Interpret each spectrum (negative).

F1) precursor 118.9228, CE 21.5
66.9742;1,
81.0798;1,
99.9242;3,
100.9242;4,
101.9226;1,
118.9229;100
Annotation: Likely inorganic or metal-containing ion. (p = 0.65). Observed at 6.2 min.

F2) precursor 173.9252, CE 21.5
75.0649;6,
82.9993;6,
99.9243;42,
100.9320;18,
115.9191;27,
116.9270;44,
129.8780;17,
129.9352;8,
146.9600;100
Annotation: Likely inorganic or metal-containing ion. (p = 0.80). Observed at 6.2 min.

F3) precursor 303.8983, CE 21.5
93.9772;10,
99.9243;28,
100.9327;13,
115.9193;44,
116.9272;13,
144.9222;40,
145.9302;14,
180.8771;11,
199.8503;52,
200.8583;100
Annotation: Likely inorganic or metal-containing ion. (p = 0.80). Observed at 6.2 min.

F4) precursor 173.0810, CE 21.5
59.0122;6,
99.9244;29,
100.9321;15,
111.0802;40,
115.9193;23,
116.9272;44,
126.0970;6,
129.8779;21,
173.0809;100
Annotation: Likely inorganic or metal-containing ion. (p = 0.80). Observed at 6.2 min.

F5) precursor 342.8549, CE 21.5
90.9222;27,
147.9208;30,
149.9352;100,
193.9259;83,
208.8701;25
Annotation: Likely inorganic or metal-containing ion. (p = 0.80). Observed at 6.2 min.

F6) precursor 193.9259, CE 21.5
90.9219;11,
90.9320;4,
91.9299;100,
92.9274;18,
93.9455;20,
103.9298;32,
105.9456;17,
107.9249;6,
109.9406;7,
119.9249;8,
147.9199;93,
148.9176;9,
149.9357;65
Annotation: Likely inorganic or metal-containing ion. (p = 0.80). Observed at 6.2 min.

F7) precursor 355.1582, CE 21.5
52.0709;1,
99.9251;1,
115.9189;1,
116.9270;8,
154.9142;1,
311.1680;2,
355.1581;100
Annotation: Reads as iron adduct ion (FeC17H31O4-). (p = 0.54). Observed at 6.2 min.

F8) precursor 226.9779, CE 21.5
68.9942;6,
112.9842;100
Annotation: Likely inorganic or metal-containing ion. A better scan would help confirm this. (p = 0.78). Observed at 6.2 min.

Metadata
Sample origin: Solanum lycopersicum
Acquired on: Thermo Q Exactive Plus Orbitrap
Study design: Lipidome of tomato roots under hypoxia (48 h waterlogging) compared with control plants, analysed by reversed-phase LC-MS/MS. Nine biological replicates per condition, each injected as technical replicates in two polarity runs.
Material: roots
Treatment: control (no waterlogging)
Extract: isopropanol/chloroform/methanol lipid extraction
Method: C30 reversed phase, negative mode
Strain: Moneymaker
Title: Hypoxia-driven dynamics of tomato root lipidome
